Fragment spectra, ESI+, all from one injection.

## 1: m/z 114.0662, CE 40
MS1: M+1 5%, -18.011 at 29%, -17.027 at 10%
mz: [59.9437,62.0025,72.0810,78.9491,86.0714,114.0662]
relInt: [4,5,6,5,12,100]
assignment: [null,"C4N+ (H8N2O lost)",null,null,"C3H8N3+ (CO lost)","C4H8N3O+ precursor"]
C4H8N3O+; most likely C4H7N3O as [M+H]+. No structure assigned. Confidence 0.71. RT = 2.7 min.
Chance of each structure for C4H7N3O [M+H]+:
Creatinine, CN1CC(=O)NC1=N, p=34%
other, p=66%

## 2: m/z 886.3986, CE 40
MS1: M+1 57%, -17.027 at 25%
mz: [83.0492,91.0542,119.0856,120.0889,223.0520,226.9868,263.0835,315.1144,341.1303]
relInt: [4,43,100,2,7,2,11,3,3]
Small ions: 119.0856 C9H11+, 91.0542 C7H7+. Possible markers: 91.0542 (benzyl or tropylium). Formula: undetermined. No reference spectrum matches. RT = 2.8 min

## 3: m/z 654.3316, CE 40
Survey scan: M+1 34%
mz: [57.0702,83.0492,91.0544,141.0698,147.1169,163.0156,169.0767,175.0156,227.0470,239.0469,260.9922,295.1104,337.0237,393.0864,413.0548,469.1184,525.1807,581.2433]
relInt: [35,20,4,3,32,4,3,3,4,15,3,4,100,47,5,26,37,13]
assignment: ["C4H9+","C5H7O+",null,null,"C11H15+",null,null,null,null,"C11H12O4P+",null,null,"C11H15O8P2+","C15H23O8P2+","C17H19O8P2+","C21H27O8P2+ (C12H27N lost)","C25H35O8P2+ (C8H19N lost)","C29H43O8P2+ (C4H11N lost)"]
Best ion formula, uncertain: C33H54NO8P2+. Confidence 0.59. RT = 2.8 min.
Chance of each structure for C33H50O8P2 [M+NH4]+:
CC(C)(C)c1ccc(OP2(=O)OCC3(CO2)COP(=O)(Oc2ccc(C(C)(C)C)cc2C(C)(C)C)OC3)c(C(C)(C)C)c1, p=35%
other, p=65%

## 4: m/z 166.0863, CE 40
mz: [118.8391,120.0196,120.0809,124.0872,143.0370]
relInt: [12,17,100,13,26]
assignment: [null,null,"C8H10N+ (CH2O2 lost)",null,null]
Likely Phenylalanine, NC(Cc1ccccc1)C(=O)O or a close isomer (C9H11NO2, [M+H]+). Confidence 0.72. The spectrum may be mixed. RT = 2.8 min.
Chance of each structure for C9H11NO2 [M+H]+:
Phenylalanine, NC(Cc1ccccc1)C(=O)O, p=46%
other, p=54%

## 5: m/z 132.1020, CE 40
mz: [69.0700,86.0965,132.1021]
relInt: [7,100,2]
assignment: ["C5H9+ (CH5NO2 lost)","C5H12N+ (CH2O2 lost)","C6H14NO2+ precursor"]
Tentatively Isoleucine, CCC(C)C(N)C(=O)O or a related isomer (C6H13NO2, [M+H]+). Class: Carboxylic acids and derivatives. Confidence 0.53. RT = 2.9 min.
Chance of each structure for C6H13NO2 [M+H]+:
Isoleucine, CCC(C)C(N)C(=O)O, p=32%
Leucine, CC(C)CC(N)C(=O)O, p=9%
Norleucine, CCCCC(N)C(=O)O, p=3%
other, p=56%

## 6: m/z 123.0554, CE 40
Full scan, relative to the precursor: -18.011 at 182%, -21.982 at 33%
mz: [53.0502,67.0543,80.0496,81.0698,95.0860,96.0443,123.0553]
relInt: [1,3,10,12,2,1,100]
assignment: [null,"C5H7+ (CN2O lost)","C5H6N+ (HNCO lost)",null,null,"C5H6NO+ (HCN lost)","C6H7N2O+ precursor"]
Ion formula C6H7N2O+; adduct and structure open. Class: Pyridines and derivatives. Confidence 0.99. RT = 2.9 min

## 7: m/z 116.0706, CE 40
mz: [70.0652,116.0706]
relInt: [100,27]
assignment: ["C4H8N+ pyrrolinium (proline/pyrrolidine immonium)","C5H10NO2+ precursor"]
Proline, O=C(O)C1CCCN1; C5H9NO2, [M+H]+. No standard was run. Class: Carboxylic acids and derivatives. This scan alone may not settle the call. Confidence 0.90. RT = 2.9 min.
Chance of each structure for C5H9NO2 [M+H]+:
Proline, O=C(O)C1CCCN1, p=90%
other, p=10%

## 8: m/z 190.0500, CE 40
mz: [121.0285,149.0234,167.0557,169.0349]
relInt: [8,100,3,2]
assignment: ["C7H5O2+ (C3H3NO lost)","C8H5O3+ (C2H3N lost)",null,null]
Best ion formula, uncertain: C10H8NO3+. Confidence 0.66. RT = 2.9 min

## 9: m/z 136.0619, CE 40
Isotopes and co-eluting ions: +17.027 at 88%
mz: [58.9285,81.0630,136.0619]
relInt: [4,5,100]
Best ion formula, uncertain: C5H6N5+. May be an in-source fragment. RT = 2.9 min

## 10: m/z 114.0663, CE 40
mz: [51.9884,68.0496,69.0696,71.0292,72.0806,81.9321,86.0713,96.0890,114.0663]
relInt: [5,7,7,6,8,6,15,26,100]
C4H8N3O+; most likely C4H7N3O as [M+H]+. No structure assigned. RT = 2.9 min

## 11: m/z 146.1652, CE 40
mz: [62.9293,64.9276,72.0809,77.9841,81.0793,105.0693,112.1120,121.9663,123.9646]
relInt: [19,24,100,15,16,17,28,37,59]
Tentatively spermidine, NCCCCNCCCN or a related isomer (C7H19N3, [M+H]+). Much of the strong signal is not assigned to this ion. RT = 2.9 min

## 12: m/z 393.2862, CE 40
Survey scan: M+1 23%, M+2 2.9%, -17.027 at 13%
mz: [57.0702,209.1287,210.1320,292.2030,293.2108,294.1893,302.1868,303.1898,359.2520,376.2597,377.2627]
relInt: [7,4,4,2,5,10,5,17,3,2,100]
Best ion formula, uncertain: C21H37N4O3+. Much of the strong signal is not assigned to this ion. RT = 3.0 min

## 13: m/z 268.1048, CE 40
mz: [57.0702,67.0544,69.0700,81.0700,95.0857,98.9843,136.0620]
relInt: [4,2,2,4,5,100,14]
Ion formula C10H14N5O4+; adduct and structure open. This scan alone may not settle the call. Much of the strong signal is not assigned to this ion. The spectrum may be mixed. RT = 3.0 min

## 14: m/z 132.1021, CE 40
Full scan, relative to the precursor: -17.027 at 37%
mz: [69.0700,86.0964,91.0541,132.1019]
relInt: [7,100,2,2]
assignment: ["C5H9+ (CH5NO2 lost)","C5H12N+ (CH2O2 lost)",null,"C6H14NO2+ precursor"]
C6H14NO2+; most likely C6H13NO2 as [M+H]+. No structure assigned. Class: Carboxylic acids and derivatives. Confidence 0.79. RT = 3.1 min.
Chance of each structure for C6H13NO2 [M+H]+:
Leucine, CC(C)CC(N)C(=O)O, p=34%
Isoleucine, CCC(C)C(N)C(=O)O, p=8%
Norleucine, CCCCC(N)C(=O)O, p=4%
other, p=54%

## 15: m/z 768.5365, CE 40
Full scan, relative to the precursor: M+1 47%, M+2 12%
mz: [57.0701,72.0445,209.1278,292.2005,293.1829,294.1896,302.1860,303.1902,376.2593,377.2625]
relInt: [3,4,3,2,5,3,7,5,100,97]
assignment: [null,null,null,null,"C11H25N4O5+",null,"C17H24N3O2+",null,"C21H34N3O3+",null]
Tentatively CC(C)(C)C(=O)Nc1cc(NC(=O)C(C)(C)C)cc(NC(=O)C(C)(C)C)c1 (C21H33N3O3, [2M+NH4]+). Another ion of the same compound would help confirm this. Confidence 0.59. RT = 3.1 min

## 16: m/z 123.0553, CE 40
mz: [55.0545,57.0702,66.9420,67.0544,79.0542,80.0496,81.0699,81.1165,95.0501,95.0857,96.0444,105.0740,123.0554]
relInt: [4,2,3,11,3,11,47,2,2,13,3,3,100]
Ion formula C6H7N2O+; adduct and structure open. The spectrum may be mixed. RT = 3.1 min

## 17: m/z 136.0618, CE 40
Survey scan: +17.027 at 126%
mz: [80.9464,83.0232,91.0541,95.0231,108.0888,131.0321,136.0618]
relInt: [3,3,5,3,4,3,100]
Best ion formula, uncertain: C5H6N5+. RT = 3.1 min

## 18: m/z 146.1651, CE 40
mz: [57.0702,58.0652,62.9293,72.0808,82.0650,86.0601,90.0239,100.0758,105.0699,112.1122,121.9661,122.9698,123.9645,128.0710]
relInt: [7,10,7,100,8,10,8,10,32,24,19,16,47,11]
Ion formula C7H20N3+; adduct and structure open. This scan alone may not settle the call. RT = 3.2 min

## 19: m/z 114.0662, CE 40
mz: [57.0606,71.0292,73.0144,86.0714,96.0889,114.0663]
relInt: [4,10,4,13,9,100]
C4H8N3O+; most likely C4H7N3O as [M+H]+. No structure assigned. RT = 3.2 min

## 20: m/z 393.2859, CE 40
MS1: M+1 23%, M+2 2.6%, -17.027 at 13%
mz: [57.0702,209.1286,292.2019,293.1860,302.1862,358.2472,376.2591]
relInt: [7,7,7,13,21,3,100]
assignment: ["C4H9+","C11H17N2O2+ (C10H20N2O lost)","C16H26N3O2+ (C5H11NO lost)","C16H25N2O3+ (C5H12N2 lost)",null,null,"C21H34N3O3+ (NH3 lost)"]
Tentatively CC(C)(C)C(=O)Nc1cc(NC(=O)C(C)(C)C)cc(NC(=O)C(C)(C)C)c1 (C21H33N3O3, [M+NH4]+). Class: Benzene and substituted derivatives. Confidence 0.65. RT = 3.2 min.
Chance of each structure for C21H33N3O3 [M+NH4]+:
CC(C)(C)C(=O)Nc1cc(NC(=O)C(C)(C)C)cc(NC(=O)C(C)(C)C)c1, p=65%
N-[3,5-bis(2-methylbutanoylamino)phenyl]-2-methylbutanamide, CCC(C)C(=O)Nc1cc(NC(=O)C(C)CC)cc(NC(=O)C(C)CC)c1, p=5%
other, p=30%

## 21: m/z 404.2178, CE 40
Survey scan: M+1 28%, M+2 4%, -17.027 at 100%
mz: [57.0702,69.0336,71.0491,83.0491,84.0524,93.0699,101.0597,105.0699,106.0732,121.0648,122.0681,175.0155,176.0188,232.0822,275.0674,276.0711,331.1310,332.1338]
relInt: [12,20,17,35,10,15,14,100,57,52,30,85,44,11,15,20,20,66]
Small ions: 105.0699 C8H9+, 93.0699 C7H9+, 57.0702 C4H9+. Formula: undetermined. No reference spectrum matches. RT = 3.2 min

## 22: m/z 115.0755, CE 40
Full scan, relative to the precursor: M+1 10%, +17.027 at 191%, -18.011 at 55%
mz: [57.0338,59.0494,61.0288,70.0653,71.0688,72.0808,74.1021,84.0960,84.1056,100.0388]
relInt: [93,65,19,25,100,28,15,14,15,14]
Small ions: 70.0653 C4H8N+, 61.0288 C2H5O2+, 59.0494 C3H7O+, 57.0338 C3H5O+. Possible markers: 70.0653 (proline immonium). Formula: undetermined. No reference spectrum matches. RT = 3.3 min

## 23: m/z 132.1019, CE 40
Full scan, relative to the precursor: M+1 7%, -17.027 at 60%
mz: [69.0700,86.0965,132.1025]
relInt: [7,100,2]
assignment: ["C5H9+ (CH5NO2 lost)","C5H12N+ (CH2O2 lost)","C6H14NO2+ precursor"]
Tentatively Isoleucine, CCC(C)C(N)C(=O)O or a related isomer (C6H13NO2, [M+H]+). Class: Carboxylic acids and derivatives. Confidence 0.53. RT = 3.4 min.
Chance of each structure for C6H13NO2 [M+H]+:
Isoleucine, CCC(C)C(N)C(=O)O, p=32%
Leucine, CC(C)CC(N)C(=O)O, p=9%
Norleucine, CCCCC(N)C(=O)O, p=3%
other, p=56%

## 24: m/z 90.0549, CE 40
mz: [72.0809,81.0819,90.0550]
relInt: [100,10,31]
Ion formula C3H8NO2+; adduct and structure open. This scan alone may not settle the call. Much of the strong signal is not assigned to this ion. RT = 3.5 min

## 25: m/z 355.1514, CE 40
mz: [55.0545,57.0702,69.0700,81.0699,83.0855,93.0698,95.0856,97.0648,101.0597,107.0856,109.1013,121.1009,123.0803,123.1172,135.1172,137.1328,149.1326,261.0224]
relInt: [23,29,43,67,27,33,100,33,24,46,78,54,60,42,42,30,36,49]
Small ions: 149.1326 C11H17+, 137.1328 C10H17+, 135.1172 C10H15+, 123.1172 C9H15+, 121.1009 C9H13+, 109.1013 C8H13+, 107.0856 C8H11+, 95.0856 C7H11+, 93.0698 C7H9+, 83.0855 C6H11+, 81.0699 C6H9+, 69.0700 C5H9+, 57.0702 C4H9+, 55.0545 C4H7+. Formula: undetermined. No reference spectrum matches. The spectrum may be mixed. RT = 3.5 min

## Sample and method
Species: Mus musculus
Acquired on: Thermo Q Exactive Plus Orbitrap
Genotype: wild type
Material: bone marrow-derived macrophages
Treatment: untreated
Run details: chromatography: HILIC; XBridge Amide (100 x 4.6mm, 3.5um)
Title: Apolipoprotein E suppresses hyperlipidemia-driven hematopoiesis & inflammation by controlling mitochondrial metabolism
Repository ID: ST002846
